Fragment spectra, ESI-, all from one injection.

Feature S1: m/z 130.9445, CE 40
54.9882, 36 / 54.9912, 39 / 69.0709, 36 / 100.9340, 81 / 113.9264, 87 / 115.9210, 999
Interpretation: Reads as inorganic or metal-containing ion. RT 548 s.

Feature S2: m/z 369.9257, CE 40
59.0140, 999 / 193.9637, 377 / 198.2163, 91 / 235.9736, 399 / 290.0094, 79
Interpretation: Reads as inorganic or metal-containing ion. RT 548 s.

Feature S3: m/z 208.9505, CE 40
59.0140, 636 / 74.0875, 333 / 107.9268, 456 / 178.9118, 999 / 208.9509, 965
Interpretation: Reads as inorganic or metal-containing ion. A better scan would help confirm this. RT 549 s.

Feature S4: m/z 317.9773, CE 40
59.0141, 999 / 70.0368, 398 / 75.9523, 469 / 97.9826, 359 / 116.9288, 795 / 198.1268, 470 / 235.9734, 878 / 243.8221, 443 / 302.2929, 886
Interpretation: Likely salt cluster ion: C6H11NO8PNaK-. RT 549 s.

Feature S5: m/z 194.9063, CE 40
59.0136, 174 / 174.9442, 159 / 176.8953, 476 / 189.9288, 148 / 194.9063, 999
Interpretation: Reads as inorganic or metal-containing ion. RT 552 s.

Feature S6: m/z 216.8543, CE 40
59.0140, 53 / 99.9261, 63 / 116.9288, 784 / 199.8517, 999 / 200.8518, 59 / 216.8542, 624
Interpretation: Reads as inorganic or metal-containing ion. RT 553 s.

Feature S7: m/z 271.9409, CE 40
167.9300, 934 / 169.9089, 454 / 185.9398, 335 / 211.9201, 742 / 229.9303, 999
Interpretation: Reads as inorganic or metal-containing ion. RT 553 s.

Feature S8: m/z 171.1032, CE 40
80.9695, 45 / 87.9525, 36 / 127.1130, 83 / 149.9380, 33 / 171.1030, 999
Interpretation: The ion is C9H15O3-. RT 553 s.

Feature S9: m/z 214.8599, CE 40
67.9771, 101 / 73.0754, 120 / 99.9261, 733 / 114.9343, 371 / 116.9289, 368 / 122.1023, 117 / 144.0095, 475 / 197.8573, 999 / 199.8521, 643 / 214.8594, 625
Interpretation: Reads as inorganic or metal-containing ion. The spectrum may be mixed. RT 555 s.

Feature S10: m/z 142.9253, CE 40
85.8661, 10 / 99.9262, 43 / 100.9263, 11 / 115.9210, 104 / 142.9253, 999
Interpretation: Ion formula probably C3BrN2-. A better scan would help confirm this. RT 556 s.

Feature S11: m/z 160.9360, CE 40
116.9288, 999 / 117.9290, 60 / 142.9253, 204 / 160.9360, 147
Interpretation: Reads as inorganic or metal-containing ion. RT 556 s.

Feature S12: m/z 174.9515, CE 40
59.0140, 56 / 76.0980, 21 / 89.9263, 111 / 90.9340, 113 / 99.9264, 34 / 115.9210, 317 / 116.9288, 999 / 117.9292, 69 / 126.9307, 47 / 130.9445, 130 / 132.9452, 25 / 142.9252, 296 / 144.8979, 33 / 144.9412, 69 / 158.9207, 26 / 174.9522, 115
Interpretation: Reads as inorganic or metal-containing ion. The spectrum may be mixed. RT 557 s.

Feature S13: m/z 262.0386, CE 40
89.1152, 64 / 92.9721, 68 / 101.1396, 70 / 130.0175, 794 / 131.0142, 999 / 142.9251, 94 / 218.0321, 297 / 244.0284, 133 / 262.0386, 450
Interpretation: Reads as metal adduct ion. RT 557 s.

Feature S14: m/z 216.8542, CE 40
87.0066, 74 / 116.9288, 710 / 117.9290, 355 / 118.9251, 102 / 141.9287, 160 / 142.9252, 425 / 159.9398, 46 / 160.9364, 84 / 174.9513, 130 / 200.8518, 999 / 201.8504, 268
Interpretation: Reads as inorganic or metal-containing ion. RT 558 s.

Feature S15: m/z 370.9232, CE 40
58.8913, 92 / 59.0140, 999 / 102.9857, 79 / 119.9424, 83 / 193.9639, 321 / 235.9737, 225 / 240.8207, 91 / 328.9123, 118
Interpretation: Reads as inorganic or metal-containing ion. RT 559 s.

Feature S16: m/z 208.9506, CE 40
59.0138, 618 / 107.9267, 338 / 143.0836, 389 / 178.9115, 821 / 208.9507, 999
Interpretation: Reads as inorganic or metal-containing ion. A better scan would help confirm this. RT 559 s.

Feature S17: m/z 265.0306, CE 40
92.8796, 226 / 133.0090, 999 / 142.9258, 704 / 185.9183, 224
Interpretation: Reads as inorganic or metal-containing ion. RT 560 s.

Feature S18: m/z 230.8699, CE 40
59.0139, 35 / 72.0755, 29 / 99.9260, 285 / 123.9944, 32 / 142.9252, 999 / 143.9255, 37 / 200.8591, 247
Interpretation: Reads as inorganic or metal-containing ion. RT 560 s.

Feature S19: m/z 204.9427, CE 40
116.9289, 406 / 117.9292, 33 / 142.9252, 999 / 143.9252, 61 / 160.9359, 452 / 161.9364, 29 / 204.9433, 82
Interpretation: Reads as inorganic or metal-containing ion. RT 563 s.

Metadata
Sample origin: Mus musculus
Mass spectrometer: Thermo Q Exactive HF hybrid Orbitrap
This injection: material: anterior cingulate cortex; strain: FVB129 (wild-type control for FMR1); genotype: wild type; treatment: WT; sample source: Anterior Cingulate Cortex
Data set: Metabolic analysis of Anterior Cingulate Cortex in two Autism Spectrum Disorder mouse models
